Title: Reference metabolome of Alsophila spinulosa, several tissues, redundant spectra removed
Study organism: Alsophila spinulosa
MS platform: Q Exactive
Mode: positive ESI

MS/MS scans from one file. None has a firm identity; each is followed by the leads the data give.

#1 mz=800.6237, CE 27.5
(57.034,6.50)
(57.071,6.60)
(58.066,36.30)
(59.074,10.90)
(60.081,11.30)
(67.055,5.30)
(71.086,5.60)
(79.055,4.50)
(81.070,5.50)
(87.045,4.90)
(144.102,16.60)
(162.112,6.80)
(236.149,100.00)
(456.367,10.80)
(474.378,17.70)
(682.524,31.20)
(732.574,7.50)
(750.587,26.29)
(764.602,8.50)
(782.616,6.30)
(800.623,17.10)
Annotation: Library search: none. No formula scored well. Small ions: 162.112 C7H16NO3+, 144.102 C7H14NO2+, 81.070 C6H9+.

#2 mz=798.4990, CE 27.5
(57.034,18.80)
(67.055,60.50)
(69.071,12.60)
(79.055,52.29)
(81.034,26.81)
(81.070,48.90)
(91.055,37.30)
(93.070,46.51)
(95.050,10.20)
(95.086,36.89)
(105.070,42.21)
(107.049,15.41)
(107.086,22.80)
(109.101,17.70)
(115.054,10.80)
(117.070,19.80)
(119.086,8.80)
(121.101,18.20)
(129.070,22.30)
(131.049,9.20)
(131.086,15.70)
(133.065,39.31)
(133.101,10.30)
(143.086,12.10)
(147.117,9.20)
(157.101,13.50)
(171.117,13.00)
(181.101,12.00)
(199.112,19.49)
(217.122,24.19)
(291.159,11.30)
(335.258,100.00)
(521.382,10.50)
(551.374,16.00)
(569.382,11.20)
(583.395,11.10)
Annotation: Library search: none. No formula scored well. Small ions: 171.117 C13H15+, 157.101 C12H13+, 147.117 C11H15+, 143.086 C11H11+, 133.101 C10H13+, 131.086 C10H11+, 129.070 C10H9+, 121.101 C9H13+, 119.086 C9H11+, 117.070 C9H9+, 115.054 C9H7+, 109.101 C8H13+, 107.086 C8H11+, 107.049 C7H7O+, 105.070 C8H9+, 95.086 C7H11+, 95.050 C6H7O+, 93.070 C7H9+, 91.055 C7H7+, 81.070 C6H9+, 81.034 C5H5O+.

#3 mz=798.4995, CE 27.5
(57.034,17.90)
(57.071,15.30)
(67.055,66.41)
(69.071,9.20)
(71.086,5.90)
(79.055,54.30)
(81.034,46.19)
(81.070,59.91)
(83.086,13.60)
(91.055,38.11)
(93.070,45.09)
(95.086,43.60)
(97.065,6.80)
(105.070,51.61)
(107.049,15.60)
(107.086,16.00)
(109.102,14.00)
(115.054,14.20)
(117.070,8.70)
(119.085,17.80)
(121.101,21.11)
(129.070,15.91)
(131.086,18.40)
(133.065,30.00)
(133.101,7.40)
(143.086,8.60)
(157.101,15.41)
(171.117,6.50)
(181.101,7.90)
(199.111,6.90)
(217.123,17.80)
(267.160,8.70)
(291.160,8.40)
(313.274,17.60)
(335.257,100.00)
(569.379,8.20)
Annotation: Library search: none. No formula scored well. Small ions: 171.117 C13H15+, 157.101 C12H13+, 143.086 C11H11+, 133.101 C10H13+, 131.086 C10H11+, 129.070 C10H9+, 121.101 C9H13+, 119.085 C9H11+, 117.070 C9H9+, 115.054 C9H7+, 109.102 C8H13+, 107.086 C8H11+, 107.049 C7H7O+, 105.070 C8H9+, 97.065 C6H9O+, 95.086 C7H11+, 93.070 C7H9+, 91.055 C7H7+, 81.070 C6H9+, 81.034 C5H5O+, 79.055 C6H7+.

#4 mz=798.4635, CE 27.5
(57.034,27.29) = C3H5O+
(67.055,77.20) = C5H7+
(69.071,14.79) = C5H9+
(79.055,100.00) = C6H7+
(81.034,42.99) = C5H5O+
(81.070,73.00) = C6H9+
(83.086,11.90) = C6H11+
(85.029,43.31) = C4H5O2+
(91.055,86.52) = C7H7+
(93.070,59.42) = C7H9+
(95.050,27.10) = C6H7O+
(95.086,30.40) = C7H11+
(97.029,13.60) = C5H5O2+
(105.070,98.39) = C8H9+
(107.049,36.89) = C7H7O+
(107.086,31.49) = C8H11+
(109.064,11.20) = C7H9O+
(117.070,49.51) = C9H9+
(119.085,32.10) = C9H11+
(121.065,11.40) = C8H9O+
(121.101,25.39) = C9H13+
(129.070,51.32) = C10H9+
(131.085,38.40) = C10H11+
(133.065,38.11) = C9H9O+
(133.101,35.60) = C10H13+
(135.080,10.10) = C9H11O+
(145.101,16.70) = C11H13+
(147.117,15.10) = C11H15+
(155.086,11.00) = C12H11+
(199.111,15.20) = C14H15O+
(269.175,11.20) = C15H25O4+
(285.170,14.60) = C15H25O5+
(309.168,12.60)
(503.299,31.59)
(583.357,26.39)
(660.843,10.70)
Annotation: Ion formula probably C41H68NO14+.

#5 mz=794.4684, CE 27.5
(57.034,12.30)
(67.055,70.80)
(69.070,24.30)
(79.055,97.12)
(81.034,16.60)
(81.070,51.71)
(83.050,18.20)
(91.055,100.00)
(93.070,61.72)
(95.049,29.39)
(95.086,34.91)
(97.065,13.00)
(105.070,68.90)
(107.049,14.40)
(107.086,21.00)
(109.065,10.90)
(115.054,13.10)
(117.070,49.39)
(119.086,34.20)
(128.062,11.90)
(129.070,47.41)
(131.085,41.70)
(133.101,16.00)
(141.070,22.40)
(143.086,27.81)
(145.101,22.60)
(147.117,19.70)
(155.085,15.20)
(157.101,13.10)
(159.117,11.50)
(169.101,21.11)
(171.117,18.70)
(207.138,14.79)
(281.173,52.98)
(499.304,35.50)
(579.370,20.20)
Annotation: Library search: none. No formula scored well. Small ions: 171.117 C13H15+, 169.101 C13H13+, 159.117 C12H15+, 157.101 C12H13+, 155.085 C12H11+, 147.117 C11H15+, 145.101 C11H13+, 143.086 C11H11+, 141.070 C11H9+, 133.101 C10H13+, 131.085 C10H11+, 129.070 C10H9+, 119.086 C9H11+, 117.070 C9H9+, 115.054 C9H7+, 109.065 C7H9O+, 107.086 C8H11+, 107.049 C7H7O+, 105.070 C8H9+, 97.065 C6H9O+, 95.086 C7H11+, 95.049 C6H7O+, 93.070 C7H9+, 91.055 C7H7+, 83.050 C5H7O+, 81.070 C6H9+, 81.034 C5H5O+, 79.055 C6H7+, 69.070 C5H9+.

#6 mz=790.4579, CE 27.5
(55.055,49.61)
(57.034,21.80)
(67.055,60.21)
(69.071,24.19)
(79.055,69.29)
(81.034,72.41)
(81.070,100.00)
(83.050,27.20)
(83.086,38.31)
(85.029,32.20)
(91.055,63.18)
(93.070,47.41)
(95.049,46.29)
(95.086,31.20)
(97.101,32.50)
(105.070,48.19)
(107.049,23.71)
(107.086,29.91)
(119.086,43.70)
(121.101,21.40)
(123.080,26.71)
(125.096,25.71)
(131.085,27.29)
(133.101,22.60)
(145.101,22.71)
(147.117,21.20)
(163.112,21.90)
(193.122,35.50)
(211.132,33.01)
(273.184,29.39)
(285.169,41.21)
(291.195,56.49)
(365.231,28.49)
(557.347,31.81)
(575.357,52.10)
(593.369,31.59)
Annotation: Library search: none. No formula scored well. Small ions: 163.112 C11H15O+, 147.117 C11H15+, 145.101 C11H13+, 133.101 C10H13+, 131.085 C10H11+, 125.096 C8H13O+, 123.080 C8H11O+, 121.101 C9H13+, 119.086 C9H11+, 107.086 C8H11+, 107.049 C7H7O+, 105.070 C8H9+, 97.101 C7H13+, 95.086 C7H11+, 95.049 C6H7O+, 93.070 C7H9+, 91.055 C7H7+, 85.029 C4H5O2+, 83.086 C6H11+, 83.050 C5H7O+, 81.070 C6H9+, 81.034 C5H5O+, 79.055 C6H7+.

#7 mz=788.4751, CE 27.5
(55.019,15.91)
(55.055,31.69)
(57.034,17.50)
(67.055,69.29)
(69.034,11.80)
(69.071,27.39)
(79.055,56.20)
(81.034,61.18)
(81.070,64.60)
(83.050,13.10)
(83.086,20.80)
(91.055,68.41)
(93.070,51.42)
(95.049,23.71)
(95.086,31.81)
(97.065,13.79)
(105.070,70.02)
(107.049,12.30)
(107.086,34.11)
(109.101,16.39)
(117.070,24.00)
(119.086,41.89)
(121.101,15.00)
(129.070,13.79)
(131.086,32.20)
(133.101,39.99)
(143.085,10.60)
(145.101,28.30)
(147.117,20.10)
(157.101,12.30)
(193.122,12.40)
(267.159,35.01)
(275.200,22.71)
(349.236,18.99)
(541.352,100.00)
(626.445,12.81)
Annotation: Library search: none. No formula scored well. Small ions: 157.101 C12H13+, 147.117 C11H15+, 145.101 C11H13+, 143.085 C11H11+, 133.101 C10H13+, 131.086 C10H11+, 129.070 C10H9+, 121.101 C9H13+, 119.086 C9H11+, 117.070 C9H9+, 109.101 C8H13+, 107.086 C8H11+, 107.049 C7H7O+, 105.070 C8H9+, 97.065 C6H9O+, 95.086 C7H11+, 95.049 C6H7O+, 93.070 C7H9+, 91.055 C7H7+, 83.086 C6H11+, 83.050 C5H7O+, 81.070 C6H9+, 81.034 C5H5O+, 79.055 C6H7+.

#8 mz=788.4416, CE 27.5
(55.019,24.10) = C3H3O+
(55.055,45.29) = C4H7+
(57.034,24.00) = C3H5O+
(67.055,76.22) = C5H7+
(69.071,32.50) = C5H9+
(79.055,75.10) = C6H7+
(81.034,64.99) = C5H5O+
(81.070,100.00) = C6H9+
(83.050,34.69) = C5H7O+
(83.086,31.59) = C6H11+
(85.029,26.39) = C4H5O2+
(91.055,62.79) = C7H7+
(93.070,66.21) = C7H9+
(95.050,44.41) = C6H7O+
(95.086,30.10) = C7H11+
(97.102,23.40) = C7H13+
(105.070,54.59) = C8H9+
(107.050,32.91) = C7H7O+
(107.086,43.41) = C8H11+
(109.065,22.09) = C7H9O+
(109.102,21.00) = C8H13+
(111.080,20.50) = C7H11O+
(117.070,26.29) = C9H9+
(119.086,47.71) = C9H11+
(121.101,28.59) = C9H13+
(123.081,20.00) = C8H11O+
(129.070,23.00) = C10H9+
(131.085,27.10) = C10H11+
(133.101,30.91) = C10H13+
(145.101,25.00) = C11H13+
(193.122,37.99) = C12H17O2+
(211.133,28.20) = C12H19O3+
(283.153,29.10) = C15H23O5+
(381.227,43.09) = C21H33O6+
(573.340,36.79)
(591.351,96.00) = C33H51O9+
Annotation: Ion C39H66NO15+, likely [M+NH4]+ of C39H62O15; structure open.
